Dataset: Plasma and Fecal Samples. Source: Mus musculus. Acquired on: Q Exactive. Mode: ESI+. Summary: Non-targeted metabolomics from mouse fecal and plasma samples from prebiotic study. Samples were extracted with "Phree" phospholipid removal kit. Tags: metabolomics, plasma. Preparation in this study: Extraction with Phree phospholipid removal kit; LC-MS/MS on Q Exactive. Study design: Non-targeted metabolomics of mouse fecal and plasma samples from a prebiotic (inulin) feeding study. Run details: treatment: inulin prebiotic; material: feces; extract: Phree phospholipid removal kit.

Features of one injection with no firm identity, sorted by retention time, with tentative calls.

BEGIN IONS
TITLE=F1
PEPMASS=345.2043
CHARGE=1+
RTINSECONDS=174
84.0801 163 C5H10N+
86.0957 302 C5H12N+
113.0587 268
116.0710 170 C5H10NO2+
128.0709 172 C6H10NO2+
168.1020 169 C9H14NO2+
186.0772 145 C8H12NO4+
186.1115 559
327.1924 142 C16H27N2O5+ loss of H2O
345.2030 999 C16H29N2O6+ (precursor)
END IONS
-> Ion formula probably C16H29N2O6+. Estimated probability 0.78.

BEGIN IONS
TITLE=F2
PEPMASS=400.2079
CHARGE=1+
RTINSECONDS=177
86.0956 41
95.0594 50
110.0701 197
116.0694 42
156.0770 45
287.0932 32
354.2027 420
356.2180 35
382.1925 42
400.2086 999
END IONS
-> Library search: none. No formula scored well. Neutral losses: CH2O2 to 354.2027. Small ions: 156.0770 C6H10N3O2+.

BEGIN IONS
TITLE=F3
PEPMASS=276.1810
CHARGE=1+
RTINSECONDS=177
84.0815 62
86.0971 54
118.0866 999
196.1287 48
223.1330 121 C13H19O3+ loss of 2 H2O + NH3
258.1703 382 C13H24NO4+ loss of H2O
276.1804 798 C13H26NO5+ (precursor)
END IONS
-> Ion formula probably C13H26NO5+. This scan alone may not settle the call. Estimated probability 0.88.

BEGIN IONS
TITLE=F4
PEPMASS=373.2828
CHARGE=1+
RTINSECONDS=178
84.0815 668 C5H10N+
86.0971 324 C5H12N+
116.0710 205 C5H10NO2+
129.1026 999 C6H13N2O+
130.0865 90 C6H12NO2+
171.1492 80 C9H19N2O+
183.1494 69 C10H19N2O+
193.0978 68 C10H13N2O2+
228.1712 85 C11H22N3O2+
373.2816 314 C18H37N4O4+ (precursor)
END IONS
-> Tentatively Lys-Ile-Leu, CCC(C)C(NC(=O)C(N)CCCCN)C(=O)NC(CC(C)C)C(=O)O or a related isomer (C18H36N4O4, [M+H]+). Class: Polypeptides. Estimated probability 0.52.

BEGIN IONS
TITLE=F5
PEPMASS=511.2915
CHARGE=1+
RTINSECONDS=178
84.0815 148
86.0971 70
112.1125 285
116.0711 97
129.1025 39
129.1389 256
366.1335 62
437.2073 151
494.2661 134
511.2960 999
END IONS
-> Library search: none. Candidate ion formulas, none certain: C28H39N4O5+ 0.74. Assuming C28H39N4O5+: main product ions: 494.2661 C28H36N3O5+, 437.2073 C25H29N2O5+, 129.1389 C7H17N2+, 129.1025 C6H13N2O+, 116.0711 C5H10NO2+, 112.1125 C7H14N+, 86.0971 C5H12N+, 84.0815 C5H10N+. Neutral losses: NH3 to 494.2661.

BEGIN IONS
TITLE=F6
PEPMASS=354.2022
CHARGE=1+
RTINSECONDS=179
84.0815 54 C5H10N+
86.0971 47 C5H12N+
116.0711 44 C5H10NO2+
178.0323 74
197.0898 122 C7H14N2NaO3+
221.1652 43 C13H21N2O+
241.1163 178 C9H18N2NaO4+
310.1743 175 C13H25N3NaO4+ loss of C2H4O
336.1913 88 C15H27N3NaO4+ loss of H2O
354.2017 999 C15H29N3NaO5+ (precursor)
END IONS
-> Ion formula probably C15H29N3NaO5+. Estimated probability 0.64.

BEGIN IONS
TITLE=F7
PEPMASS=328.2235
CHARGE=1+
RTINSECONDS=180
86.0971 430 C5H12N+
116.0710 999 C5H10NO2+
185.1651 523 C10H21N2O+
196.1335 59 C11H18NO2+
213.1600 258 C11H21N2O2+
END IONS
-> Tentatively Leu-Val-Pro, CC(C)CC(N)C(=O)NC(C(=O)N1CCCC1C(=O)O)C(C)C or a related isomer (C16H29N3O4, [M+H]+). Estimated probability 0.52.
Candidates for C16H29N3O4 [M+H]+, with the chance of each: Ile-Val-Pro, CCC(C)C(N)C(=O)NC(C(=O)N1CCCC1C(=O)O)C(C)C: 10%; Val-Ile-Pro, CCC(C)C(NC(=O)C(N)C(C)C)C(=O)N1CCCC1C(=O)O: 8%; Leu-Val-Pro, CC(C)CC(N)C(=O)NC(C(=O)N1CCCC1C(=O)O)C(C)C: 6%; Val-Leu-Pro, CC(C)CC(NC(=O)C(N)C(C)C)C(=O)N1CCCC1C(=O)O: 4%; other: 72%

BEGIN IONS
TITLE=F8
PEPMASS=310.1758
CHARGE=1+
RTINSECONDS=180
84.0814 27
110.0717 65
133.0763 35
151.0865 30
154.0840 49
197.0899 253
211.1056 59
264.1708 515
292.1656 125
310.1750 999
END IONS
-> C13H25N3NaO4+; most likely C13H25N3O4 as [M+Na]+. No structure assigned.
